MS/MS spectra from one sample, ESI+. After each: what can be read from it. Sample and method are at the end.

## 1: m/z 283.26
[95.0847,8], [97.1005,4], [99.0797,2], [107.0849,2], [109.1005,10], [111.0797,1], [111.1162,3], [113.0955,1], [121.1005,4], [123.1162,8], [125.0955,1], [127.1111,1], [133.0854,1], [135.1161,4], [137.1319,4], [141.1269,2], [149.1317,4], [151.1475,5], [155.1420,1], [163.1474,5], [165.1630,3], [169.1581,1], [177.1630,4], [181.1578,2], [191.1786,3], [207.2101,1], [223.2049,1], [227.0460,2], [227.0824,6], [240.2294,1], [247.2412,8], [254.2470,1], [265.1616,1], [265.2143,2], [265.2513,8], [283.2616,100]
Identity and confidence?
No formula scored well. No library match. Eluted at 17.4 min.

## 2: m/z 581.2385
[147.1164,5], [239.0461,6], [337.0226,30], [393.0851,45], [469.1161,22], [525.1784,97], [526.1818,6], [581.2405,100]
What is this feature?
No formula scored well. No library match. Eluted at 17.6 min.

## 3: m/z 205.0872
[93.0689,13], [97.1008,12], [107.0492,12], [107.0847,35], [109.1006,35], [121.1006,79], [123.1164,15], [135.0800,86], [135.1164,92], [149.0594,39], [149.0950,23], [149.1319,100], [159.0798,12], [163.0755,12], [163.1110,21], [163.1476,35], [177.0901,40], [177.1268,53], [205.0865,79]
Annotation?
By mass alone: 135.0800 C9H11O+, 123.1164 C9H15+, 109.1006 C8H13+. No formula scored well. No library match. Eluted at 17.7 min.

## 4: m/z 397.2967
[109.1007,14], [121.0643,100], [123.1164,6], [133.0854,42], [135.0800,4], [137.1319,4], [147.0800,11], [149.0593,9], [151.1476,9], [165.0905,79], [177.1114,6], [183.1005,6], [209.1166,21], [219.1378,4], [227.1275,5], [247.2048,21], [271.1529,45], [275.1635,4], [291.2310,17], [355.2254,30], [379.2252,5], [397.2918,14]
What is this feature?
By mass alone: 165.0905 C10H13O2+, 133.0854 C6H13O3+, 121.0643 C8H9O+. Possible markers: 133.0854 (polyethylene glycol unit). No formula scored well. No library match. Eluted at 17.7 min.

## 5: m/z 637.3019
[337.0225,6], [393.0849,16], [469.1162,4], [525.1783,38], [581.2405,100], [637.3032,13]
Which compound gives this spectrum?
No formula scored well. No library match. Eluted at 17.8 min.

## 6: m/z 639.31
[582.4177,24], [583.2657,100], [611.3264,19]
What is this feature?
No formula scored well. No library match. Eluted at 18.2 min.

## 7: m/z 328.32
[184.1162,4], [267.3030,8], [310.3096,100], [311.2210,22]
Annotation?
No formula scored well. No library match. Eluted at 18.4 min.

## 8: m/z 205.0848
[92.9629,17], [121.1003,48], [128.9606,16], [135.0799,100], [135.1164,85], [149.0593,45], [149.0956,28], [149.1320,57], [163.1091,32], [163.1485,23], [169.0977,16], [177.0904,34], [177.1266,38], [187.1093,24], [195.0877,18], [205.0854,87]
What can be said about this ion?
By mass alone: 149.0956 C10H13O+, 135.0799 C9H11O+. No formula scored well. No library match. Eluted at 18.7 min.

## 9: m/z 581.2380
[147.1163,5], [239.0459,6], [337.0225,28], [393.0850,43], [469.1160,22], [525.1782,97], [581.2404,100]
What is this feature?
No formula scored well. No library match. Eluted at 18.8 min.

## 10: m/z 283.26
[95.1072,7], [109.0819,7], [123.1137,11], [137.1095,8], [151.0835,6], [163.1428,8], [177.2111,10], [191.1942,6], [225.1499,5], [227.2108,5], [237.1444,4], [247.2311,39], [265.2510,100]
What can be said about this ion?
No formula scored well. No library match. Eluted at 18.8 min.

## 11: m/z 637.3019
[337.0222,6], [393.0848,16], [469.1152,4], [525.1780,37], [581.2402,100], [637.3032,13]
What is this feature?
No formula scored well. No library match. Eluted at 18.9 min.

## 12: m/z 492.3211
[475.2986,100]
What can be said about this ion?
No formula scored well. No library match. Eluted at 19.4 min.

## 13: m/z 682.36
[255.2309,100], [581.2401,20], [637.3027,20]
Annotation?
No formula scored well. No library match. Eluted at 19.5 min.

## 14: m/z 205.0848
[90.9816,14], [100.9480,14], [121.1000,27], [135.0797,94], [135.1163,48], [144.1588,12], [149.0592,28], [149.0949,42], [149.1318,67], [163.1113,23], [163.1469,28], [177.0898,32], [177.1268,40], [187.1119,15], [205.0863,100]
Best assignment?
By mass alone: 135.0797 C9H11O+. No formula scored well. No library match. Eluted at 19.7 min.

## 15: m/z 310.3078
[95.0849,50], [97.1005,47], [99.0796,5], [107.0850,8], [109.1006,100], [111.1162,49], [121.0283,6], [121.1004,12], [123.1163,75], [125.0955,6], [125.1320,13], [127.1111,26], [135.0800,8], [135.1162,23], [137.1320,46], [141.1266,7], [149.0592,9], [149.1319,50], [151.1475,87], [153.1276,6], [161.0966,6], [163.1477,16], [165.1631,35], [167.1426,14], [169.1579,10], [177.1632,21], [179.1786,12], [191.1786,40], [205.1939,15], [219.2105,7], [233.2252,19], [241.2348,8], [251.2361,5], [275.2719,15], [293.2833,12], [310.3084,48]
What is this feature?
By mass alone: 151.1475 C11H19+, 109.1006 C8H13+, 95.0849 C7H11+. No formula scored well. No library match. Eluted at 19.8 min.

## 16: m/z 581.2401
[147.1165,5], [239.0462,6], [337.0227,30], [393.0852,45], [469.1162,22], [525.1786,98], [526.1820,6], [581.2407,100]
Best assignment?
By mass alone: 147.1165 C11H15+. No formula scored well. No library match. Eluted at 19.9 min.

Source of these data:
Organism: Homo sapiens
Mass spectrometer: LTQ Orbitrap Velos
Study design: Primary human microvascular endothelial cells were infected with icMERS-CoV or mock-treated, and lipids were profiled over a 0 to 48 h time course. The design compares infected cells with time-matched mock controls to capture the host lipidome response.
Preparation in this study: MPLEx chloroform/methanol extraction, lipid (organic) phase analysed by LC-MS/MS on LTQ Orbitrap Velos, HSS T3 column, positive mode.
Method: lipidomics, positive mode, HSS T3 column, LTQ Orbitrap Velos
Extract: MPLEx chloroform phase (lipids)
Treatment: mock infection
Time: 0 h
Material: primary human microvascular endothelial cells
Study: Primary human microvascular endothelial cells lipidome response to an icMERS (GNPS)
